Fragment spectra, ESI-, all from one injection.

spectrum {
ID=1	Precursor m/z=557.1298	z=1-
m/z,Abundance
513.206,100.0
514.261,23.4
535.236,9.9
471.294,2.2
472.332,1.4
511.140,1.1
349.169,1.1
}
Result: Tentative composition C27H25O13-. This scan alone may not settle the call. Some main peaks are unassigned, so the spectrum may be mixed. tR 58.8 min. Energy setting: 35.

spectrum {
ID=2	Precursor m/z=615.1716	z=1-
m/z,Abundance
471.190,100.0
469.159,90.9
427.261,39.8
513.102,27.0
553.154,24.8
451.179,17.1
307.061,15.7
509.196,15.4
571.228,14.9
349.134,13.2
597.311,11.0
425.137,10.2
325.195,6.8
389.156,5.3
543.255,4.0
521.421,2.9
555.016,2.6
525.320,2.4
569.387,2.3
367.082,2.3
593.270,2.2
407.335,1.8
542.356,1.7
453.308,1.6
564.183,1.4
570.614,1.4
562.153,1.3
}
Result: Ion formula C30H31O14-; adduct and structure open. This scan alone may not settle the call. tR 58.6 min. Energy setting: 35.

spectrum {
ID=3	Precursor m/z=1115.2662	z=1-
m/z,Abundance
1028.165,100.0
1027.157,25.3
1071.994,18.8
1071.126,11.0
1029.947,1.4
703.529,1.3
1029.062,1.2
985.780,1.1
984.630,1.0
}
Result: Tentative composition C54H51O26-. This ion alone may not settle the call. Some main peaks are unassigned, so the spectrum may be mixed. tR 58.9 min. Energy setting: 35.

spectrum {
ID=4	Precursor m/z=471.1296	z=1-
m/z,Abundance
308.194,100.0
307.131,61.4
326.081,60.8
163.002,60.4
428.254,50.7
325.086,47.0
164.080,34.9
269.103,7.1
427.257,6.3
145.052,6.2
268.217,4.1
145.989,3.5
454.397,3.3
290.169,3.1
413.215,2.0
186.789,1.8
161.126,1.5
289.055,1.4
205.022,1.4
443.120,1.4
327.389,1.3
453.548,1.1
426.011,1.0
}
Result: Ion formula C24H23O10-; adduct and structure open. This scan alone may not settle the call. Some main peaks are unassigned, so the spectrum may be mixed. tR 58.8 min. Energy setting: 35.

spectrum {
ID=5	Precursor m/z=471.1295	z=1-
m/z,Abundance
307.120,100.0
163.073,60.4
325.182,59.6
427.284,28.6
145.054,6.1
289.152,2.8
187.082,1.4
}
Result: Ion formula C24H23O10-; adduct and structure open. This scan alone may not settle the call. Some main peaks are unassigned, so the spectrum may be mixed. tR 58.7 min. Energy setting: 35.

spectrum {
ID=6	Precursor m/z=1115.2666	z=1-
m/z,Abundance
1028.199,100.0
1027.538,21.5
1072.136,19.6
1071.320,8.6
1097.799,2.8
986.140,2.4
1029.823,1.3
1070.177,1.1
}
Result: Tentative composition C54H51O26-. This ion alone may not settle the call. tR 58.9 min. Energy setting: 35.

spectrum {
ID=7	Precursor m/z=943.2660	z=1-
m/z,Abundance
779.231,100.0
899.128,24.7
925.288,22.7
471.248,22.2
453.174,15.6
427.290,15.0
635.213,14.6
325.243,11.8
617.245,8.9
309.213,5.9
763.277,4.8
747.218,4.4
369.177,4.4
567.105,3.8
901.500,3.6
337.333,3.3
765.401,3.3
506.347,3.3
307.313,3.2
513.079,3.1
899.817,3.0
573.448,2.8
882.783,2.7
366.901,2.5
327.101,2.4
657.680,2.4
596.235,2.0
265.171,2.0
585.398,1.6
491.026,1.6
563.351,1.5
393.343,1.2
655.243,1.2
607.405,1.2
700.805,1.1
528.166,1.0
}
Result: Ion formula C48H47O20-; adduct and structure open. This ion alone may not settle the call. tR 58.6 min. Energy setting: 35.

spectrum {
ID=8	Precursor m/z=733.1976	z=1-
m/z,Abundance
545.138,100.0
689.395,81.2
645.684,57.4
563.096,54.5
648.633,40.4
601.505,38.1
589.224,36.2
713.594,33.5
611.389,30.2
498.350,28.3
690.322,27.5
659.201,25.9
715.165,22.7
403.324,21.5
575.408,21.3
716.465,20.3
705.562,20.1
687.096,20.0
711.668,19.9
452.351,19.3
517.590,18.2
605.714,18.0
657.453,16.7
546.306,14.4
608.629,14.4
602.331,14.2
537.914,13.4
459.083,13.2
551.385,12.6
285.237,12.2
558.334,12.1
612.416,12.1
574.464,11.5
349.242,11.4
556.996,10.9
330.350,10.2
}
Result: Tentative composition C34H37O18-. Some main peaks are unassigned, so the spectrum may be mixed. tR 58.6 min. Energy setting: 35.

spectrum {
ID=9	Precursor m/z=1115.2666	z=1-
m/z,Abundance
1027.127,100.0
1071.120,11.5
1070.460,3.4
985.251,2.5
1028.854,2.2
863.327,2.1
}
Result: Tentative composition C54H51O26-. This ion alone may not settle the call. Some main peaks are unassigned, so the spectrum may be mixed. tR 58.9 min. Energy setting: 35.

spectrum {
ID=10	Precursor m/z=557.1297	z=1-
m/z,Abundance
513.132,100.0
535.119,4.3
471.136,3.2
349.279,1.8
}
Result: Tentative composition C27H25O13-. This scan alone may not settle the call. tR 58.8 min. Energy setting: 35.

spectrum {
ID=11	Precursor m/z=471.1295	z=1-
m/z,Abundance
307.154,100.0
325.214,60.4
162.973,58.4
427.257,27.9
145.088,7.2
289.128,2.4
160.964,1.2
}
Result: Ion formula C24H23O10-; adduct and structure open. This scan alone may not settle the call. Some main peaks are unassigned, so the spectrum may be mixed. tR 58.7 min. Energy setting: 35.

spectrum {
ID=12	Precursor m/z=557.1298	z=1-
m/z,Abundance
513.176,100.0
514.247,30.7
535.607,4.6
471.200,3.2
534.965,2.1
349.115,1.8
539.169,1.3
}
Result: Tentative composition C27H25O13-. This scan alone may not settle the call. Some main peaks are unassigned, so the spectrum may be mixed. tR 58.9 min. Energy setting: 35.

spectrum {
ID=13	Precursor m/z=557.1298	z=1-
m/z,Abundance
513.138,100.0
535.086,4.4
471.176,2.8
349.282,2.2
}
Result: Tentative composition C27H25O13-. This scan alone may not settle the call. tR 58.7 min. Energy setting: 35.

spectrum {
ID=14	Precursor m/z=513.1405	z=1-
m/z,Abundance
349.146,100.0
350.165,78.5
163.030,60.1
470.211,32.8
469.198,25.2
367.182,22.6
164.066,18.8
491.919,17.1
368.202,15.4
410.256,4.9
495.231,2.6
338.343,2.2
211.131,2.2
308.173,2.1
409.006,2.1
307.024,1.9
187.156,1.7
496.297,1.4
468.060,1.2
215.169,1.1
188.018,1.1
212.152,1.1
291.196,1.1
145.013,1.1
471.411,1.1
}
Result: Ion formula C26H25O11-; adduct and structure open. This scan alone may not settle the call. Some main peaks are unassigned, so the spectrum may be mixed. tR 58.9 min. Energy setting: 35.

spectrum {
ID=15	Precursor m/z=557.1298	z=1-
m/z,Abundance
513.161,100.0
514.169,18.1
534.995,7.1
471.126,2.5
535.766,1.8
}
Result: Tentative composition C27H25O13-. This scan alone may not settle the call. Some main peaks are unassigned, so the spectrum may be mixed. tR 58.9 min. Energy setting: 35.

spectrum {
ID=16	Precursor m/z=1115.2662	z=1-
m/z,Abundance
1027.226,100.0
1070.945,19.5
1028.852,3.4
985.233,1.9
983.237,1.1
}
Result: Tentative composition C54H51O26-. This ion alone may not settle the call. tR 58.9 min. Energy setting: 35.

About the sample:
Listed for the study as a whole: Petroselinum crispum, blank sample
MS platform: LTQ-FT (Thermo Fisher Scientific)
Run details: cultivar: Paramount; tissue: shoot; treatment: greenhouse grown, 34S labeled
Title: LC-MS analysis of parsley
